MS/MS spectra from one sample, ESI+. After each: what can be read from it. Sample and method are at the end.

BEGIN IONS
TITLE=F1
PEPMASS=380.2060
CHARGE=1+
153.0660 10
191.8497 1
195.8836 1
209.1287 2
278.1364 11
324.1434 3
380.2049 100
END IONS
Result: Neutral losses: C4H8 to 324.1434. Low-mass fragments fit 153.0660 C7H9N2O2+. Retention 8.0 min.

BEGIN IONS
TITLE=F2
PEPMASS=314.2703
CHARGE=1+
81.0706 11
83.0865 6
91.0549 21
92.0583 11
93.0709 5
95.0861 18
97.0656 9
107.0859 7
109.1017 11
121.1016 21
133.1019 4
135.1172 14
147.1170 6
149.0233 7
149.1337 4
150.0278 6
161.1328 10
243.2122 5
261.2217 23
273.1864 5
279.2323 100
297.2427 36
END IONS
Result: Peaks explained: 297.2427 C18H33O3+, 279.2323 C18H31O2+, 261.2217 C18H29O+, 121.1016 C9H13+, 95.0861 C7H11+, 91.0549 C7H7+. C18H36NO3+; most likely C18H32O3 as [M+NH4]+. No structure assigned. Estimated probability 0.80. Retention 9.6 min.

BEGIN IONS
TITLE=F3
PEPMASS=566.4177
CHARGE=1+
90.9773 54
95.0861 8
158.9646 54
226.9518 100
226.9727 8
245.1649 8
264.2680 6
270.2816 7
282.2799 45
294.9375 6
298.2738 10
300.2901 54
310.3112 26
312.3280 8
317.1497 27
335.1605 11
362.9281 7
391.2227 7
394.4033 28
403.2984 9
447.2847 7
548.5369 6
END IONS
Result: Low-mass fragments fit 95.0861 C7H11+. Retention 10.1 min.

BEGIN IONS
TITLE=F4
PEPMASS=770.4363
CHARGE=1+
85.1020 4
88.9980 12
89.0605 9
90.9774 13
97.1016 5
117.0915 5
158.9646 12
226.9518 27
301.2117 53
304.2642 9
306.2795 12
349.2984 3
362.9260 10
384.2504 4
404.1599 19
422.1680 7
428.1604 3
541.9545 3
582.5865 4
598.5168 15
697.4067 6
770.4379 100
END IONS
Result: Low-mass fragments fit 117.0915 C6H13O2+, 97.1016 C7H13+, 89.0605 C4H9O2+. Commonly read as 89.0605 (polyethylene glycol unit), though other structures fit. Retention 10.3 min.

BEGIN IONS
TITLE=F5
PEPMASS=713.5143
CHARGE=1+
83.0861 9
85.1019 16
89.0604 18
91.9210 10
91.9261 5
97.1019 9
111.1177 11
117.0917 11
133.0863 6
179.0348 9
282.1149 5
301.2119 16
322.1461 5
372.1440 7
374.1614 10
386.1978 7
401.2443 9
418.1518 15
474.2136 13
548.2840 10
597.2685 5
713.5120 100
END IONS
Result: Low-mass fragments fit 117.0917 C6H13O2+, 89.0604 C4H9O2+, 85.1019 C6H13+. Commonly read as 89.0604 (polyethylene glycol unit), though other structures fit. Retention 10.3 min.

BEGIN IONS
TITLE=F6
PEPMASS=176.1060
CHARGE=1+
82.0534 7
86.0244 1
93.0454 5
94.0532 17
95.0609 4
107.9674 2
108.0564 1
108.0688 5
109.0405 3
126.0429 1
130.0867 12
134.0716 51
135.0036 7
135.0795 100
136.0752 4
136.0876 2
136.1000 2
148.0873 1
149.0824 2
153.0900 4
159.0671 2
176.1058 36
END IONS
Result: Low-mass fragments fit 134.0716 C7H8N3+. Retention 13.3 min.

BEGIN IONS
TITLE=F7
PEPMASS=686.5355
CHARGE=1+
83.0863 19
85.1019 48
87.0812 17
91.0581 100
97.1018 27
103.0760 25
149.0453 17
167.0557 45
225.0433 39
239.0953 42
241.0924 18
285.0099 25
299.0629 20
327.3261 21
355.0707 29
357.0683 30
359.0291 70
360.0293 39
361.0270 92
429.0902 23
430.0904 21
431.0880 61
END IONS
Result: Low-mass fragments fit 103.0760 C5H11O2+, 97.1018 C7H13+, 85.1019 C6H13+. Retention 13.6 min.

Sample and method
Organism or sample type: Mus musculus
Instrument: Q Exactive
Preparation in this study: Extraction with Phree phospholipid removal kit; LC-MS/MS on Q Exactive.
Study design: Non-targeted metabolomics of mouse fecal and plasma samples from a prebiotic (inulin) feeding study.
Treatment: inulin prebiotic
Material: plasma
Extract: Phree phospholipid removal kit
Title: Plasma and Fecal Samples
